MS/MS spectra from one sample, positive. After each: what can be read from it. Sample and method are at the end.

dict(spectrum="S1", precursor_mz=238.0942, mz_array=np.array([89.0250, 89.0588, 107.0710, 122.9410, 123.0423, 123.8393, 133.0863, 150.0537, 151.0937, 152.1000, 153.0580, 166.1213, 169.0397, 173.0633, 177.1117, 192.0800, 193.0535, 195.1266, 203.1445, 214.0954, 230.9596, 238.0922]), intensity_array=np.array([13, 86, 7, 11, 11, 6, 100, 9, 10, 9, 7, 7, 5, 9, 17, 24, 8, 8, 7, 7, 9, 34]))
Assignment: Small ions: 133.0863 C6H13O3+, 107.0710 C4H11O3+, 89.0588 C4H9O2+. Often a marker: 133.0863 (polyethylene glycol unit), 89.0588 (polyethylene glycol unit); isomers are possible. Formula: undetermined. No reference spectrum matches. It comes off at 127 s.

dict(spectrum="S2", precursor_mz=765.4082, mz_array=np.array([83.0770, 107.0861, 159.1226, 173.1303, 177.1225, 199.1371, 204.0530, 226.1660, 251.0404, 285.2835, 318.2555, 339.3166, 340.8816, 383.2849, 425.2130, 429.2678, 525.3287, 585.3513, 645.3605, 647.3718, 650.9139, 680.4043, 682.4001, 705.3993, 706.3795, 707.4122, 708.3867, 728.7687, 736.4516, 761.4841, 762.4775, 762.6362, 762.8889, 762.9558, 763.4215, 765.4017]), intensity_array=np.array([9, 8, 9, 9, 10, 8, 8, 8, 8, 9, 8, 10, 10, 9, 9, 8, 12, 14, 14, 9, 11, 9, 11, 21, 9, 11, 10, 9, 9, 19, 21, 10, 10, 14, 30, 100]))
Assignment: Tentative composition C38H62NaO14+. This scan alone may not settle the call. It comes off at 407 s.

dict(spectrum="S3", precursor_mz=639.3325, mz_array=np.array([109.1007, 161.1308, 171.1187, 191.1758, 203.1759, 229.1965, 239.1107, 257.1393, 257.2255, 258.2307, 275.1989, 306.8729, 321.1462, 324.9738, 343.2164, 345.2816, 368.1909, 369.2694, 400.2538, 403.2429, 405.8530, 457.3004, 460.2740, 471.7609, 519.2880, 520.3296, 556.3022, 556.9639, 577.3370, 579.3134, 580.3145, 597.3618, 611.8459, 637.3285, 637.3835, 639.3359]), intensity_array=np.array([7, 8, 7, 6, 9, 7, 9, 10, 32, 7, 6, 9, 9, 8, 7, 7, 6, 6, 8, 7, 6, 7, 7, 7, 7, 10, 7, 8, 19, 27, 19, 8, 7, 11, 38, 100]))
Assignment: Tentative composition C31H52NaO12+. This scan alone may not settle the call. It comes off at 408 s.

dict(spectrum="S4", precursor_mz=536.5742, mz_array=np.array([87.0434, 101.0689, 102.1265, 154.0508, 173.1196, 180.9007, 194.1156, 196.9124, 198.9124, 223.0630, 224.0637, 275.1686, 281.2927, 282.2785, 283.2792, 299.3049, 300.3090, 303.1558, 337.8158, 340.3796, 355.0686, 454.3800, 457.3613, 472.2910, 477.2458, 479.3277, 480.3312, 487.3183, 489.5328, 529.7445, 533.3813, 533.4921, 534.3145, 534.3909, 534.5219, 536.5748]), intensity_array=np.array([7, 7, 6, 6, 7, 7, 9, 5, 4, 6, 5, 6, 20, 100, 15, 19, 5, 5, 8, 5, 6, 5, 5, 6, 6, 11, 9, 6, 6, 7, 9, 6, 10, 7, 6, 62]), ann=["", "", "", "", "", "", "", "", "", "", "", "", "", "C18H36NO+", "", "", "", "", "", "", "", "", "", "", "", "", "", "", "", "", "", "", "", "", "", "precursor"])
Assignment: Tentative composition C36H74NO+. This scan alone may not settle the call. It comes off at 587 s.
Possible structures for C36H73NO [M+H]+ (probability): N-octadecyloctadecan-1-imine oxide, CCCCCCCCCCCCCCCCCC=[N+]([O-])CCCCCCCCCCCCCCCCCC 12% | N-octadecyloctadecanamide, CCCCCCCCCCCCCCCCCCNC(=O)CCCCCCCCCCCCCCCCC 8% | other 80%

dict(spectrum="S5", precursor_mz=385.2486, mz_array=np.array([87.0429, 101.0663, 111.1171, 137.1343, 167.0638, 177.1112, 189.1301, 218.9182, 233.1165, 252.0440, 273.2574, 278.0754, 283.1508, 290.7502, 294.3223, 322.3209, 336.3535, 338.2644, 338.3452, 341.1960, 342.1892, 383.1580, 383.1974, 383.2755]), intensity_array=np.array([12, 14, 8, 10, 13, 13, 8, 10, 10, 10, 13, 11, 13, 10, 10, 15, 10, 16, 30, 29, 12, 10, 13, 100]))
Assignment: Small ions: 111.1171 C8H15+, 87.0429 C4H7O2+. Formula: undetermined. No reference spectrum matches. It comes off at 598 s.

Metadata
Sample origin: Homo sapiens
Acquired on: maXis impact HD
Study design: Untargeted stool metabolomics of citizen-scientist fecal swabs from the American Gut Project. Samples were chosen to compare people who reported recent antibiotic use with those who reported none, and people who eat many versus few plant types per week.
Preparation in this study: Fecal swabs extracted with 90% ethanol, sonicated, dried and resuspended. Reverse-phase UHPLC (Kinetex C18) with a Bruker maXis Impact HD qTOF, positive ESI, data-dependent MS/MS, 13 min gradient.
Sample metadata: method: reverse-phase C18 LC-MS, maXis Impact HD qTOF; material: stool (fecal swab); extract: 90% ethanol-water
Dataset: American Gut Phase 1 - Metabolomics
Tags: human, stool, fecal, metabolome
MassIVE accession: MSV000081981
